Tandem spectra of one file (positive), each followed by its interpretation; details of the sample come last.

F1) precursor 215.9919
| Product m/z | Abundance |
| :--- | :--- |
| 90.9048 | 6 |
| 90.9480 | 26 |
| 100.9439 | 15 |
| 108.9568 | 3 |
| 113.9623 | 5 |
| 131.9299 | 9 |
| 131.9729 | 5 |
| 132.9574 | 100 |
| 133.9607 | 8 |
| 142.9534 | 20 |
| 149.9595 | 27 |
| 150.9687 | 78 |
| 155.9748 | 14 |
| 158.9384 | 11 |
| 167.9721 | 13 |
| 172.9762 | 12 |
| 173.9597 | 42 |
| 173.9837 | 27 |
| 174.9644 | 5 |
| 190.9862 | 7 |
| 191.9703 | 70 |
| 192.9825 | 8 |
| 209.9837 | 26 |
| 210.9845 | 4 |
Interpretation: Likely inorganic or metal-containing ion. Retention 15.0 min.

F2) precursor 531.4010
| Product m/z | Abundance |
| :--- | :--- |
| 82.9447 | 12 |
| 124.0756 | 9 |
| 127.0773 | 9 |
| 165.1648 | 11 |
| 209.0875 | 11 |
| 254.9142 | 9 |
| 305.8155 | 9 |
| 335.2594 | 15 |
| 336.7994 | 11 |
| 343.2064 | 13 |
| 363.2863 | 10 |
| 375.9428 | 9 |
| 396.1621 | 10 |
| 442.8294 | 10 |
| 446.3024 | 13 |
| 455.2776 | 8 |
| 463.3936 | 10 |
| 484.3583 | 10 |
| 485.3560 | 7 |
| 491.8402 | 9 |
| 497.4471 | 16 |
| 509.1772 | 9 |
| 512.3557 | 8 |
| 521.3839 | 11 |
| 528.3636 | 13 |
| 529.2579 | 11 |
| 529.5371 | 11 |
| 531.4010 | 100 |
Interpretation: Ion formula probably C33H55O5+. A better scan would help confirm this. Retention 11.8 min.

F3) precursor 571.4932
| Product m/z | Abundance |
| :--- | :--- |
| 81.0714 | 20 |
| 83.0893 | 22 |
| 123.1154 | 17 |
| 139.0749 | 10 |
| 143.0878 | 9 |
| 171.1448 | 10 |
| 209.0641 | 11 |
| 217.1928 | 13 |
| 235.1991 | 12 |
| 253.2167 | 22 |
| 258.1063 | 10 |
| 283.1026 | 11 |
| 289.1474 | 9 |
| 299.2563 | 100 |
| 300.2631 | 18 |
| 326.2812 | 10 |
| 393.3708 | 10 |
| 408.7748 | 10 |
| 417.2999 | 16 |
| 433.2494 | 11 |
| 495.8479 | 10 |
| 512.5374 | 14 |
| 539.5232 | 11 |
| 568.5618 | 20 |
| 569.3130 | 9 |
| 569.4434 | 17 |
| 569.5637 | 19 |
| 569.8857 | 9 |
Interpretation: Ion formula probably C34H67O6+. Retention 11.4 min.

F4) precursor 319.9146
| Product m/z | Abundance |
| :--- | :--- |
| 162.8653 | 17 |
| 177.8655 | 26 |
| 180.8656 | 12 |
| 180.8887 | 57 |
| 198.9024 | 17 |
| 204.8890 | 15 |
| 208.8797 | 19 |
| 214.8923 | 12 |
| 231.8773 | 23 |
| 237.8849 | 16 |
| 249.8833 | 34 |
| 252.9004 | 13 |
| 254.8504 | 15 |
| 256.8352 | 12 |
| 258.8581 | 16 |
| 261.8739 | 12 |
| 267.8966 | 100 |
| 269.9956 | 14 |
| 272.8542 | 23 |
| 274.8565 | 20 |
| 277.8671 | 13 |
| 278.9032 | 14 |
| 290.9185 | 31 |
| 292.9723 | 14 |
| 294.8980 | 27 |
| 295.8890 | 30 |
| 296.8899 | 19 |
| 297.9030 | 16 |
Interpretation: Precursor loses C3H6 to 277.8671, C2H7N to 274.8565. Retention 15.0 min.

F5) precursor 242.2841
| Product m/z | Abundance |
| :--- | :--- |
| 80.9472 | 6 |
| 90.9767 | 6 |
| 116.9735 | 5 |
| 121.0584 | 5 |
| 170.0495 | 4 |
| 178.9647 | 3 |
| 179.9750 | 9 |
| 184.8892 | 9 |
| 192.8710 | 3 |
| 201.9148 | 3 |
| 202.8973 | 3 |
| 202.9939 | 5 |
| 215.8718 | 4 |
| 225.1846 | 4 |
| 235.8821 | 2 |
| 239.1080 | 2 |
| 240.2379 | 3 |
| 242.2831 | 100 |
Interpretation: Ion formula probably C16H36N+. Retention 13.2 min.

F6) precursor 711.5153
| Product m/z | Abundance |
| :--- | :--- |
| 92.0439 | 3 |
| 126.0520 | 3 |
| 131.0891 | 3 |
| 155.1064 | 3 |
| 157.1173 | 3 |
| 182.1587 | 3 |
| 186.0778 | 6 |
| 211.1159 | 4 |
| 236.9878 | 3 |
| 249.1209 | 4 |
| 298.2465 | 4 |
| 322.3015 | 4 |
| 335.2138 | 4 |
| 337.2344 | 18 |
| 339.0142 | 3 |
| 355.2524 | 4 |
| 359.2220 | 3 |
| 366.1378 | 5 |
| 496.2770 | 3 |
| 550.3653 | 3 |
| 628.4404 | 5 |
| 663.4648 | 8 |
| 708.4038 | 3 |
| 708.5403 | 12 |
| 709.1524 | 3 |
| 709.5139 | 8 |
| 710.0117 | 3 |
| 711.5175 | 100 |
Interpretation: Ion formula probably C42H72NaO7+. Another ion of the same compound would help confirm this. Retention 11.0 min.

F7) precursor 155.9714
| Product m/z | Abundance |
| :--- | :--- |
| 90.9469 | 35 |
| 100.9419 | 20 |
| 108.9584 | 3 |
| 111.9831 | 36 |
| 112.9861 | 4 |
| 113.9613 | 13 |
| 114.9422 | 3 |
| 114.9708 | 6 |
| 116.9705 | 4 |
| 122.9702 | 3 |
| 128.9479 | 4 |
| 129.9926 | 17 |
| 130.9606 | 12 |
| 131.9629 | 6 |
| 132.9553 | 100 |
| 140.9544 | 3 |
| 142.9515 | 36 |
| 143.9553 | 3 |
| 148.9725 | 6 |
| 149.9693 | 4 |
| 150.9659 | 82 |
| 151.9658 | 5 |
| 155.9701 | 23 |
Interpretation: Likely inorganic or metal-containing ion. Retention 15.0 min.

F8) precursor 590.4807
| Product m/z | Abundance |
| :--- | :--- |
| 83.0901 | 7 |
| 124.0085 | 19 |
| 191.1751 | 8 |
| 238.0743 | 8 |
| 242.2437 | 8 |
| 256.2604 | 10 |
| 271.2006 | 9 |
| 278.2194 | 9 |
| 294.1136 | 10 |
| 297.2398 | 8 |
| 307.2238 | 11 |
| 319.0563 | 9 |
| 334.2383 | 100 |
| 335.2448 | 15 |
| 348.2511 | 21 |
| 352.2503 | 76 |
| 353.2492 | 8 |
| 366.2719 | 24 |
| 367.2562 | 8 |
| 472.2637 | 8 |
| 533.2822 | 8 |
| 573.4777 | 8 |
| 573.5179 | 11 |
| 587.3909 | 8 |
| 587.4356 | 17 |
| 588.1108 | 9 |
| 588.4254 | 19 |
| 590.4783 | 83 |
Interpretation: Ion formula probably C33H68NO5S+. Retention 11.0 min.

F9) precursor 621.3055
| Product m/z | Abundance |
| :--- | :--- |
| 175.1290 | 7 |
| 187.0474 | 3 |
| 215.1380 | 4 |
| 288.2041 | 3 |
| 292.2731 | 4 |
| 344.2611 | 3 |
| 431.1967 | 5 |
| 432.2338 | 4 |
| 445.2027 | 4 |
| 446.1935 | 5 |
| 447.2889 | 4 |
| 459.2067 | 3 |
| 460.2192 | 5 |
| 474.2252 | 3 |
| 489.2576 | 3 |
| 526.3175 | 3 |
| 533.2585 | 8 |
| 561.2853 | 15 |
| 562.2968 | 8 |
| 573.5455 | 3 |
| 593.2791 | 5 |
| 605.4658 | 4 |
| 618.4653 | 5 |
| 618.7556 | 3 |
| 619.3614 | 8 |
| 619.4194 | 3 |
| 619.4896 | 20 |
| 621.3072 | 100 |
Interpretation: Ion formula probably C37H41N4O5+. A better scan would help confirm this. Retention 11.5 min.

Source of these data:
Organism: Mus musculus
Acquired on: maXis
Preparation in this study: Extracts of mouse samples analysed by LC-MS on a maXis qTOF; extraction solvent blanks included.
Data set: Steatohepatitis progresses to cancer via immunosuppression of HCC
Keywords: HCC, NAFLD, NASH
Repository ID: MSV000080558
